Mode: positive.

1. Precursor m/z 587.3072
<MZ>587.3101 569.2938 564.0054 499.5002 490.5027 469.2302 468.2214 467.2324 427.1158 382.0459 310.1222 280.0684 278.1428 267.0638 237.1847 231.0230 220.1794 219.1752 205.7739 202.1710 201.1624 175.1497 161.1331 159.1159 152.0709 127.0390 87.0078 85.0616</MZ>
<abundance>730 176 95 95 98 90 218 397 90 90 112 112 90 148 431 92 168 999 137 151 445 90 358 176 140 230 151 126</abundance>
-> Best ion formula, uncertain: C29H47O12+. Estimated probability 0.71. Elutes at 3.9 min.
Fragment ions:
  87.0078: C3H3O3+
  127.0390: C6H7O3+
  159.1159: C12H15+
  161.1331: C12H17+
  175.1497: C13H19+
  201.1624: C15H21+
  219.1752: C15H23O+
  237.1847: C15H25O2+
  267.0638: C16H11O4+
  469.2302: C20H37O12+ (C9H10 lost)
  569.2938: C29H45O11+ (H2O lost)
  587.3101: C29H47O12+ (precursor)

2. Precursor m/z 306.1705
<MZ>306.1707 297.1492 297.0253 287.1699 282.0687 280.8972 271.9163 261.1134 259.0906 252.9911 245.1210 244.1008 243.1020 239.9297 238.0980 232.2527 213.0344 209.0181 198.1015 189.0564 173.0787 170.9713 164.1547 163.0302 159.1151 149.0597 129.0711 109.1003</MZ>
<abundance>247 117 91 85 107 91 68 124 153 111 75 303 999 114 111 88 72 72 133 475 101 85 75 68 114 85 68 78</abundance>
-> Best ion formula, uncertain: C17H24NO4+. Estimated probability 0.84. Elutes at 4.0 min.
Fragment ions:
  109.1003: C8H13+ (C9H11NO4 lost)
  129.0711: C10H9+ (C7H15NO4 lost)
  149.0597: C9H9O2+ (C8H15NO2 lost)
  189.0564: C11H9O3+ (C6H15NO lost)
  243.1020: C15H15O3+ (C2H9NO lost)
  261.1134: C15H17O4+ (C2H7N lost)
  306.1707: C17H24NO4+ (precursor)

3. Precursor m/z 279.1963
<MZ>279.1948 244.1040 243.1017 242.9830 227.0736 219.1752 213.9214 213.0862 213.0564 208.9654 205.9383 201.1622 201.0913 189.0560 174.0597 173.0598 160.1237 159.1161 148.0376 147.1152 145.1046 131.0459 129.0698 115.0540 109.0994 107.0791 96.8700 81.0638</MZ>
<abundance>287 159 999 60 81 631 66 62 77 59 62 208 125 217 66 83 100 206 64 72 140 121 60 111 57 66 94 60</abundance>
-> Best ion formula, uncertain: C17H27O3+. Much of the strong signal is not assigned to this ion. Elutes at 4.0 min.

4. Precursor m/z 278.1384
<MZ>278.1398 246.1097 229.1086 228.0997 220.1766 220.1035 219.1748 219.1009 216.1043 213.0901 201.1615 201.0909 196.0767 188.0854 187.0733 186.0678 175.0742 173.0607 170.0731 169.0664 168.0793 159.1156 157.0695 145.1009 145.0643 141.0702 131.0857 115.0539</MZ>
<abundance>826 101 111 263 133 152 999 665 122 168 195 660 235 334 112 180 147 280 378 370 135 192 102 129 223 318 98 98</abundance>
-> Best ion formula, uncertain: C15H20NO4+. A better scan would help confirm this. Estimated probability 0.77. Elutes at 4.0 min.
Fragment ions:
  115.0539: C9H7+ (C6H13NO4 lost)
  131.0857: C10H11+ (C5H9NO4 lost)
  141.0702: C11H9+ (C4H11NO4 lost)
  145.0643: C10H9O+ (C5H11NO3 lost)
  145.1009: C11H13+ (C4H7NO4 lost)
  159.1156: C12H15+ (C3H5NO4 lost)
  168.0793: C12H10N+ (C3H10O4 lost)
  173.0607: C11H9O2+ (C4H11NO2 lost)
  175.0742: C11H11O2+ (C4H9NO2 lost)
  196.0767: C13H10NO+ (C2H10O3 lost)
  201.0909: C13H13O2+ (C2H7NO2 lost)
  213.0901: C14H13O2+ (CH7NO2 lost)
  219.1009: C13H15O3+ (C2H5NO lost)
  278.1398: C15H20NO4+ (precursor)

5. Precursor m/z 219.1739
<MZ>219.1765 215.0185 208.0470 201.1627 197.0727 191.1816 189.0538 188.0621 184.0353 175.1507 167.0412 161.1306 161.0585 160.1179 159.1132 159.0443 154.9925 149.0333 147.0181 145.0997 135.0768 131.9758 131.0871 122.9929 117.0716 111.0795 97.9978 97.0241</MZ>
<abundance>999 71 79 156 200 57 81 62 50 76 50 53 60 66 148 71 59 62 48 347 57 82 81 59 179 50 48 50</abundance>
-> Composition C15H23O+; not identified further. Elutes at 4.0 min.

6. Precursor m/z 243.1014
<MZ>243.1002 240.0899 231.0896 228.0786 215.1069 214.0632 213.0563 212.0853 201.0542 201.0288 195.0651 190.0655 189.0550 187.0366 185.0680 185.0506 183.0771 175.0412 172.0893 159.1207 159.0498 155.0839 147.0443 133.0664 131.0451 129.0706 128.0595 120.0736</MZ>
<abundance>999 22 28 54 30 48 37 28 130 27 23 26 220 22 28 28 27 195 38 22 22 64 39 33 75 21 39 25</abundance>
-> Composition C15H15O3+; not identified further. Elutes at 4.0 min.

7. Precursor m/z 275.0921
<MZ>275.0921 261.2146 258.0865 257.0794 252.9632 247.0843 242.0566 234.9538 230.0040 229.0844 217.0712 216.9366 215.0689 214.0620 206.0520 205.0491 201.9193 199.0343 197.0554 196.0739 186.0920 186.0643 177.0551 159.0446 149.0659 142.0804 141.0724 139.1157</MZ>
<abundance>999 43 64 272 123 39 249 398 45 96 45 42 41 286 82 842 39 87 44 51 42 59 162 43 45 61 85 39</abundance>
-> Ion C15H15O5+, likely [M+H]+ of C15H14O5; structure open. Estimated probability 0.87. Elutes at 4.0 min.
Fragment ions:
  159.0446: C10H7O2+ (C5H8O3 lost)
  177.0551: C10H9O3+ (C5H6O2 lost)
  205.0491: C11H9O4+ (C4H6O lost)
  215.0689: C13H11O3+ (C2H4O2 lost)
  229.0844: C14H13O3+ (CH2O2 lost)
  257.0794: C15H13O4+ (H2O lost)
  275.0921: C15H15O5+ (precursor)

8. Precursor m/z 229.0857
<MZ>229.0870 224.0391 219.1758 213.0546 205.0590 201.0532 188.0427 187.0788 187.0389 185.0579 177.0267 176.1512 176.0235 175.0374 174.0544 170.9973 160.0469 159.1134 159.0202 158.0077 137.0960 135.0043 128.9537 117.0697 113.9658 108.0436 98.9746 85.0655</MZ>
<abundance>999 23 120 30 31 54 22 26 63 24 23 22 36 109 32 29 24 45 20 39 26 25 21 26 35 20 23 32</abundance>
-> Best ion formula, uncertain: C14H13O3+. Elutes at 4.0 min.

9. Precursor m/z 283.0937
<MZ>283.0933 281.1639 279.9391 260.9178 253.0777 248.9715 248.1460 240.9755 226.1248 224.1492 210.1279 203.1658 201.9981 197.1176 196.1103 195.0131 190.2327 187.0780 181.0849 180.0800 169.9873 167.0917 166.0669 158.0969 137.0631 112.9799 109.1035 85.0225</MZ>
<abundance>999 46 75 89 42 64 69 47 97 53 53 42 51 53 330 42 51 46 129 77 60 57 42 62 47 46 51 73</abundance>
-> Composition C15H16NaO4+; not identified further. This ion alone may not settle the call. Elutes at 4.1 min.

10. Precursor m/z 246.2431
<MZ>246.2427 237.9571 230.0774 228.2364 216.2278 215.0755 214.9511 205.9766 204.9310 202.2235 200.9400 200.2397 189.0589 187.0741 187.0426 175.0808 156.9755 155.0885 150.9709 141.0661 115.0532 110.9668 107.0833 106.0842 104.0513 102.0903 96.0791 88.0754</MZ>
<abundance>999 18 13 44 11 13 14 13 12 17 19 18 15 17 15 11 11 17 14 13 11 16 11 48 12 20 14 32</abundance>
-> Best ion formula, uncertain: C14H32NO2+. Elutes at 4.2 min.

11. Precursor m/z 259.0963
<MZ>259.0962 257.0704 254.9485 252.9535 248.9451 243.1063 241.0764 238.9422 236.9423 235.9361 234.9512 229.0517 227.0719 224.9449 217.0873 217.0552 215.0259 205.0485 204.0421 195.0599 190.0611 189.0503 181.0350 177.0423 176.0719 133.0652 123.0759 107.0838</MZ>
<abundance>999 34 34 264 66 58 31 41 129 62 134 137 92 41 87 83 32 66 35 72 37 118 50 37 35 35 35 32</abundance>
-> Best ion formula, uncertain: C15H15O4+. Elutes at 4.3 min.

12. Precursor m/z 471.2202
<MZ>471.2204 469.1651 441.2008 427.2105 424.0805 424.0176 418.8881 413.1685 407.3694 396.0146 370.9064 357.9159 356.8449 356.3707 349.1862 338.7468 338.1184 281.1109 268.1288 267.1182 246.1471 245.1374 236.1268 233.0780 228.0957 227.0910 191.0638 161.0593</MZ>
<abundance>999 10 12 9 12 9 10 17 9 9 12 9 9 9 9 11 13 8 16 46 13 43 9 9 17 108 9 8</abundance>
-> Ion C21H36NaO10+, likely [M+Na]+ of C21H36O10; structure open. A better scan would help confirm this. Estimated probability 0.92. Elutes at 4.3 min.
Fragment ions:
  161.0593: C10H9O2+
  233.0780: C11H14NaO4+
  267.1182: C12H20NaO5+
  471.2204: C21H36NaO10+ (precursor)

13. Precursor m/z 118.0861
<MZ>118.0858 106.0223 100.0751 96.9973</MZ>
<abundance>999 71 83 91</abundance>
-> Composition C5H12NO2+; not identified further. Elutes at 4.3 min.

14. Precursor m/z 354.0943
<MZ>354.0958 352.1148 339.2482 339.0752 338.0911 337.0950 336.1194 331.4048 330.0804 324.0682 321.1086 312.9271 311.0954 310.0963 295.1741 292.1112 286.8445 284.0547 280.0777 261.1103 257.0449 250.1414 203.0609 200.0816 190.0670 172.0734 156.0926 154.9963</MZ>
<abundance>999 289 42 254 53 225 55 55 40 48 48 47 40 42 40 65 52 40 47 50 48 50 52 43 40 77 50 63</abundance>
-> Composition C17H17NNaO6+; not identified further. This ion alone may not settle the call. Elutes at 4.3 min.

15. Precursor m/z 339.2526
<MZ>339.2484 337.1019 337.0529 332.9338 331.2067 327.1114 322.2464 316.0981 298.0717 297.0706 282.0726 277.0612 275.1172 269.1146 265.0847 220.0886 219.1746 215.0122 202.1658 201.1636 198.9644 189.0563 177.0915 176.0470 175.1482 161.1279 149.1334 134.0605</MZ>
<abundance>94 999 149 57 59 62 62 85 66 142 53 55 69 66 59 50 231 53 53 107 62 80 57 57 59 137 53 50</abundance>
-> Composition C20H35O4+; not identified further. A better scan would help confirm this. Much of the strong signal is not assigned to this ion. Elutes at 4.3 min.

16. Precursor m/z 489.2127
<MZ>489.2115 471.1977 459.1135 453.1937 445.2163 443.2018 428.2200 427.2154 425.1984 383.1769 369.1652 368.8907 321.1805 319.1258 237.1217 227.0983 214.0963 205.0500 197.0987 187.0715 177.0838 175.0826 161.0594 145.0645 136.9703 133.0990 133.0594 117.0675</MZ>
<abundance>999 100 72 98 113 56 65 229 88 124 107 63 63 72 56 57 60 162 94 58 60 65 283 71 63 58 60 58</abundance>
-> Best ion formula, uncertain: C26H33O9+. Elutes at 4.3 min.

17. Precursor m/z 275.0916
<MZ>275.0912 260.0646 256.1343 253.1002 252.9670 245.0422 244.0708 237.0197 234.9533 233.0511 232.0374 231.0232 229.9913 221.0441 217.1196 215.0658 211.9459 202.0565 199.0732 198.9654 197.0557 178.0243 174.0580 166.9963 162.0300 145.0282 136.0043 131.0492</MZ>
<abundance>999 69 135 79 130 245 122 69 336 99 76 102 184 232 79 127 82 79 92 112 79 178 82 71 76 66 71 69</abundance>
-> Best ion formula, uncertain: C15H15O5+. A better scan would help confirm this. Elutes at 4.4 min.

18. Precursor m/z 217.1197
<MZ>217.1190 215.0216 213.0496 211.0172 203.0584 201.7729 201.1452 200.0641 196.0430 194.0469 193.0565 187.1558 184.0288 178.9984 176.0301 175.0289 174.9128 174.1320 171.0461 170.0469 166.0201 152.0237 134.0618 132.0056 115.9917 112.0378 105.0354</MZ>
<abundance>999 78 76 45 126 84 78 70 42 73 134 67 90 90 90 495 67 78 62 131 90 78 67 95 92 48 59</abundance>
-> Best ion formula, uncertain: C12H18NaO2+. This ion alone may not settle the call. Elutes at 4.4 min.

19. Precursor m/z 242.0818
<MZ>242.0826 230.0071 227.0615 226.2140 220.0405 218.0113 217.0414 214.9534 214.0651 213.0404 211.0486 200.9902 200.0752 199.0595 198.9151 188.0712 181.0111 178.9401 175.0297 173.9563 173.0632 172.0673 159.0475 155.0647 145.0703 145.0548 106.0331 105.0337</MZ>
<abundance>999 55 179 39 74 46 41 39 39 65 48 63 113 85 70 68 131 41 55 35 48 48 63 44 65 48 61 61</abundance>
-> Best ion formula, uncertain: C14H12NO3+. Elutes at 4.4 min.

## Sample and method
Species: Citrus sinensis
MS platform: maXis 4G
Preparation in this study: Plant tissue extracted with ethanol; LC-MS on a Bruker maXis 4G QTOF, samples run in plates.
Strain: Parson Brown
Health: Survivor
Genotype: rootstock: Sour Orange
Material: Roots
Hlb disease rating: 1
Data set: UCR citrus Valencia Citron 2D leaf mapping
